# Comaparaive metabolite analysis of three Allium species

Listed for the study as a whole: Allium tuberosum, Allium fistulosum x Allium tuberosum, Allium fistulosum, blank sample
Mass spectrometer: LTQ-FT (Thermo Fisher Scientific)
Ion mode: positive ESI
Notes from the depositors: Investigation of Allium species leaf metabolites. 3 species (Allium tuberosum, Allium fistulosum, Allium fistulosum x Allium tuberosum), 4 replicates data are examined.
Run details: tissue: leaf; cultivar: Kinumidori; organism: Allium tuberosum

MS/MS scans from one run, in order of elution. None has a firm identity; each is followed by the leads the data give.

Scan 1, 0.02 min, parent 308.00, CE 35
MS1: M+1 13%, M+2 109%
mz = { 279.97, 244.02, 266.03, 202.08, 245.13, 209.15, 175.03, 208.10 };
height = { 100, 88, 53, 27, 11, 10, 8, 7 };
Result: Likely inorganic or metal-containing ion. A better scan would help confirm this. Estimated probability 0.78.

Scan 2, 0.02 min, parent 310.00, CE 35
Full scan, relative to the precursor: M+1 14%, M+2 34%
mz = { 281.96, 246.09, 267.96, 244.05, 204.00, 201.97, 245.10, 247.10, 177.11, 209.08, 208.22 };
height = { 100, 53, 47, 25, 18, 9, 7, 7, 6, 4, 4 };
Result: Likely inorganic or metal-containing ion. A better scan would help confirm this. Estimated probability 0.78.

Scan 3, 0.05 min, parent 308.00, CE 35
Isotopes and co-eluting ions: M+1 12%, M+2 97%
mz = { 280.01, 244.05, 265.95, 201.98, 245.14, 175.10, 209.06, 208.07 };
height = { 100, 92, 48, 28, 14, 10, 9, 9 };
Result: Likely inorganic or metal-containing ion. A better scan would help confirm this. Estimated probability 0.78.

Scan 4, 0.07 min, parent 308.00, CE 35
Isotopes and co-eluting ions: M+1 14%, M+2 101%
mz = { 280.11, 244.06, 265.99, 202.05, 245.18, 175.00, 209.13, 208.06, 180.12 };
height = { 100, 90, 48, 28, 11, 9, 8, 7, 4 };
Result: Likely inorganic or metal-containing ion. A better scan would help confirm this. Estimated probability 0.78.

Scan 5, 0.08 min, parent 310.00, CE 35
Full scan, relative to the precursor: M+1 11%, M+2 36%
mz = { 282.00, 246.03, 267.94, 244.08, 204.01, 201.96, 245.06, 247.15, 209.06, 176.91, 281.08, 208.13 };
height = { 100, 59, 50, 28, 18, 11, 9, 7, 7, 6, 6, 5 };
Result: Likely inorganic or metal-containing ion. A better scan would help confirm this. Estimated probability 0.78.

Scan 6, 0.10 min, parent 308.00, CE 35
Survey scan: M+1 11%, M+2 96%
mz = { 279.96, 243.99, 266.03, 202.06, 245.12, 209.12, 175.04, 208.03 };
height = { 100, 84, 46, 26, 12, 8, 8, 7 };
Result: Likely inorganic or metal-containing ion. A better scan would help confirm this. Estimated probability 0.78.

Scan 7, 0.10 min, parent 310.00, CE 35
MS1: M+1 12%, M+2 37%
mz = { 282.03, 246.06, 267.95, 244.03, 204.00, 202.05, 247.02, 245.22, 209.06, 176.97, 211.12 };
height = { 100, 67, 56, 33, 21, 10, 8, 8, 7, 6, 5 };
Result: Likely inorganic or metal-containing ion. A better scan would help confirm this. Estimated probability 0.78.

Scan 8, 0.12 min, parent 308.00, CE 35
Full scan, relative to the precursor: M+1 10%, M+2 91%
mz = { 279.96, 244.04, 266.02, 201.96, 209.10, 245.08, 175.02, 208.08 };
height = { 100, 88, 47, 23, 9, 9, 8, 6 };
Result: Likely inorganic or metal-containing ion. A better scan would help confirm this. Estimated probability 0.78.

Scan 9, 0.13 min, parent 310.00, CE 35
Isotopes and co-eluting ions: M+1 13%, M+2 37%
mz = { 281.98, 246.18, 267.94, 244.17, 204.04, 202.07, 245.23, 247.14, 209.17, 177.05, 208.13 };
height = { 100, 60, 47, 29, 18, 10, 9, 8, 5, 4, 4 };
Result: Likely inorganic or metal-containing ion. A better scan would help confirm this. Estimated probability 0.78.

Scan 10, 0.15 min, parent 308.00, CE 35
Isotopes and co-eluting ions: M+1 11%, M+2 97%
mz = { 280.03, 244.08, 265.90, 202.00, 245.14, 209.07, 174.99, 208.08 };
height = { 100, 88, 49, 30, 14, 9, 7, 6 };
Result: Likely inorganic or metal-containing ion. A better scan would help confirm this. Estimated probability 0.78.

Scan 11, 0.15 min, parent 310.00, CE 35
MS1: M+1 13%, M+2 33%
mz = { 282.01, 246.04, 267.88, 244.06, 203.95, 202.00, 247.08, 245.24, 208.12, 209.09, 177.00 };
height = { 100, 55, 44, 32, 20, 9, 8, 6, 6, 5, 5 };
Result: Likely inorganic or metal-containing ion. A better scan would help confirm this. Estimated probability 0.78.

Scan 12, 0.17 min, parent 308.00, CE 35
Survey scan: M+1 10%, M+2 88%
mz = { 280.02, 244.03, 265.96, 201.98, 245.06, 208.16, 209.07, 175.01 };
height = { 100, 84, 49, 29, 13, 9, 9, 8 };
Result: Likely inorganic or metal-containing ion. A better scan would help confirm this. Estimated probability 0.78.

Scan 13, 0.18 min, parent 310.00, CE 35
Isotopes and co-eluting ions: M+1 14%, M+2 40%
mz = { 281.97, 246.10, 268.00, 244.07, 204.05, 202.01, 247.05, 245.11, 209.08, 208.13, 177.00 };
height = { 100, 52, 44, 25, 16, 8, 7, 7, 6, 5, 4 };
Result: Likely inorganic or metal-containing ion. A better scan would help confirm this. Estimated probability 0.78.

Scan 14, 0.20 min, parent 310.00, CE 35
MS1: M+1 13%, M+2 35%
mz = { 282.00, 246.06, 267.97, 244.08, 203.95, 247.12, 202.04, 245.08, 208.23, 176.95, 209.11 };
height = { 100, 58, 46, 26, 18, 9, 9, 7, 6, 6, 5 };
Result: Likely inorganic or metal-containing ion. A better scan would help confirm this. Estimated probability 0.78.

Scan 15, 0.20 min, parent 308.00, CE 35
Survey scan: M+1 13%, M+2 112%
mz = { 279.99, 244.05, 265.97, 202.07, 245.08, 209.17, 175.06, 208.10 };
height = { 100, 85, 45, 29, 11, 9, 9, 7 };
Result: Likely inorganic or metal-containing ion. A better scan would help confirm this. Estimated probability 0.78.

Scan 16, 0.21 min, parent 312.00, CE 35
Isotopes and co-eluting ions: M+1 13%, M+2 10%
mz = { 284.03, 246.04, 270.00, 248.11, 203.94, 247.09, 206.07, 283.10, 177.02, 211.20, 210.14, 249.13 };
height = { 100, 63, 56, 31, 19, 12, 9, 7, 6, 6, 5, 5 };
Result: Likely inorganic or metal-containing ion. A better scan would help confirm this. Estimated probability 0.78.

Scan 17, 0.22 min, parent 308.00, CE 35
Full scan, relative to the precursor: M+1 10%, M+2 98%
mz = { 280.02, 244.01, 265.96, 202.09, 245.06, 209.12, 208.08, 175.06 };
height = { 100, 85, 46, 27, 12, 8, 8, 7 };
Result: Likely inorganic or metal-containing ion. A better scan would help confirm this. Estimated probability 0.78.

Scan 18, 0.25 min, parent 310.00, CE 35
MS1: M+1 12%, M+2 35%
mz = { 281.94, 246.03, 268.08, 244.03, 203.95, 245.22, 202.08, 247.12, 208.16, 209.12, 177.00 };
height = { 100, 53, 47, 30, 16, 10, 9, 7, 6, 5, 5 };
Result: Likely inorganic or metal-containing ion. A better scan would help confirm this. Estimated probability 0.78.

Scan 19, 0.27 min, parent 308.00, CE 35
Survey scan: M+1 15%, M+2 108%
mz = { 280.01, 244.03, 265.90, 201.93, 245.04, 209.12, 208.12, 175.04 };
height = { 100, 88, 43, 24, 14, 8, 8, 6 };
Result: Likely inorganic or metal-containing ion. A better scan would help confirm this. Estimated probability 0.78.
